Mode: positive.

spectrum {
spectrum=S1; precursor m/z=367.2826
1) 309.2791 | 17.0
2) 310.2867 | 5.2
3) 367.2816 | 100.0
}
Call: Ion formula probably C20H40NaO4+. Another ion of the same compound would help confirm this. Eluted at 8.1 min.
Annotated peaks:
309.2791 C20H37O2+ (H3NaO2 lost)
367.2816 C20H40NaO4+ (precursor)

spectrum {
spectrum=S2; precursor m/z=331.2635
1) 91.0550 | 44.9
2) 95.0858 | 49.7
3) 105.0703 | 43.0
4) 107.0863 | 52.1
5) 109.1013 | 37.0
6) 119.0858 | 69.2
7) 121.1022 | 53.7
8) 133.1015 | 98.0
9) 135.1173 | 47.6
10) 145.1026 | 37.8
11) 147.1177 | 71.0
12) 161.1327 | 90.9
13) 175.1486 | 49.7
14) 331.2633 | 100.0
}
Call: Ion C22H35O2+, likely [M+H]+ of C22H34O2; structure open. Eluted at 8.6 min.
Annotated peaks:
91.0550 C7H7+
95.0858 C7H11+
105.0703 C8H9+
107.0863 C8H11+
109.1013 C8H13+
119.0858 C9H11+
121.1022 C9H13+
133.1015 C10H13+
135.1173 C10H15+
145.1026 C11H13+
147.1177 C11H15+
161.1327 C12H17+
175.1486 C13H19+
331.2633 C22H35O2+ (precursor)

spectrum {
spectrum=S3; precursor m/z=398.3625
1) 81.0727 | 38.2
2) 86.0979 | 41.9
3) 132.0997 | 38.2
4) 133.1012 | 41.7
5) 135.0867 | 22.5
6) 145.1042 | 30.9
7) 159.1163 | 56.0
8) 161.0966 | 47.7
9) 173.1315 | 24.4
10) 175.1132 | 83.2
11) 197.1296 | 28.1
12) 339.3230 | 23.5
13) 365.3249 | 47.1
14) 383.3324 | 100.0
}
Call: By mass alone: 133.1012 C10H13+. Eluted at 9.4 min.

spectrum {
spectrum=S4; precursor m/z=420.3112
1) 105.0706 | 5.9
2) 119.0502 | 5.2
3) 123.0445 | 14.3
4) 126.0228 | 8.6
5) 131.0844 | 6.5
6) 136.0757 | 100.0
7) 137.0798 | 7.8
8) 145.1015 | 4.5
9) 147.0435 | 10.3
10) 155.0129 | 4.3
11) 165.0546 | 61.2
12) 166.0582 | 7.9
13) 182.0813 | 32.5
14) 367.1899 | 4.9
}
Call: Likely Tyr-C16:0, CCCCCCCCCCCCCCCC(=O)NC(Cc1ccc(O)cc1)C(=O)O or a close isomer (C25H41NO4, [M+H]+). Likely class: Carboxylic acids and derivatives. Eluted at 8.1 min.
Ranked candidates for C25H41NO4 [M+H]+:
Tyr-C16:0, CCCCCCCCCCCCCCCC(=O)NC(Cc1ccc(O)cc1)C(=O)O 0.79
not listed 0.21
Annotated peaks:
105.0706 C8H9+
119.0502 C8H7O+
123.0445 C7H7O2+
136.0757 C8H10NO+
145.1015 C11H13+
147.0435 C9H7O2+
165.0546 C9H9O3+
182.0813 C9H12NO3+

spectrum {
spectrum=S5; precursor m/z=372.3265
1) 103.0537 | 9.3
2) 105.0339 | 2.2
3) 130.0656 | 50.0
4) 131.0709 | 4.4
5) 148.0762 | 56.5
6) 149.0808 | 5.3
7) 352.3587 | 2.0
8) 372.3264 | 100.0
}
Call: Ion C25H42NO+, likely [M+H]+ of C25H41NO; structure open. Eluted at 9.6 min.
Ranked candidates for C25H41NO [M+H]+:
N-hexadecyl-3-phenylprop-2-enamide, CCCCCCCCCCCCCCCCNC(=O)C=Cc1ccccc1 0.21
CCCCCCCCCCCCCCCC[N+]([O-])=CC=Cc1ccccc1 (in silico) 0.15
not listed 0.64
Annotated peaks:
103.0537 C8H7+
130.0656 C9H8N+
148.0762 C9H10NO+
372.3264 C25H42NO+ (precursor)

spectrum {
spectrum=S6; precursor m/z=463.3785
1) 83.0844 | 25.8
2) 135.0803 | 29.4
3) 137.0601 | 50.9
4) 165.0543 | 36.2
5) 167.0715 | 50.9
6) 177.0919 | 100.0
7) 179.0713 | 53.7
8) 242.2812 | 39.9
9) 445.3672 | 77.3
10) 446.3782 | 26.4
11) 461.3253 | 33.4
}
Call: Ion C29H51O4+, likely [M+H]+ of C29H50O4; structure open. Eluted at 9.2 min.
Ranked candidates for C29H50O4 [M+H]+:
CC(=O)C12OC(C)(CCCC(C)CCCC(C)CCCC(C)C)CCC1(O)C(=O)C(C)=C2C 0.15
Alpha-Tocospiro A, CC(=O)C1(O)C(C)=C(C)C(=O)C12CCC(C)(CCCC(C)CCCC(C)CCCC(C)C)O2 0.11
CCCCCCCCCCCCCCCCCC(O)CC(=O)CCc1ccc(O)c(OC)c1 (in silico) 0.08
6-henicosyl-2,4-dihydroxy-3-methylbenzoic acid, CCCCCCCCCCCCCCCCCCCCCc1cc(O)c(C)c(O)c1C(=O)O 0.04
not listed 0.62
Annotated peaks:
135.0803 C9H11O+
137.0601 C8H9O2+
165.0543 C9H9O3+
167.0715 C9H11O3+
177.0919 C11H13O2+
179.0713 C10H11O3+
446.3782 C29H50O3+•

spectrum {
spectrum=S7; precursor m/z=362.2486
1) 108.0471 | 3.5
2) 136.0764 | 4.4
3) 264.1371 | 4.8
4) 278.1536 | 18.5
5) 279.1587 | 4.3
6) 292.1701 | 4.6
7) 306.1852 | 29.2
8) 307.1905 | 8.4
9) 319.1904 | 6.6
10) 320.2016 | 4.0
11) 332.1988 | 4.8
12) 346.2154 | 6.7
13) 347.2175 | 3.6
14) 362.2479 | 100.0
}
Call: Losses from the precursor: C3H6 to 320.2016. By mass alone: 136.0764 C8H10NO+. Eluted at 9.6 min.

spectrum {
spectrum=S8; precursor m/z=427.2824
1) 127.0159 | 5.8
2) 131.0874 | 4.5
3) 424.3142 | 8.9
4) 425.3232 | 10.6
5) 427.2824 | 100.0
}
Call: The ion is C25H40NaO4+. Another ion of the same compound would help confirm this. Eluted at 8.4 min.

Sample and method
Source given for the study: food metagenome
Acquired on: maXis
Preparation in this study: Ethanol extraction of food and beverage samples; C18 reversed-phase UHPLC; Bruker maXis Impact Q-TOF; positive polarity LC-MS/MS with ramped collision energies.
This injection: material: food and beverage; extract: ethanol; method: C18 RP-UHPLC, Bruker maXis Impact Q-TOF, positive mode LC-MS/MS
Project: Global Foodomics dataset 3500
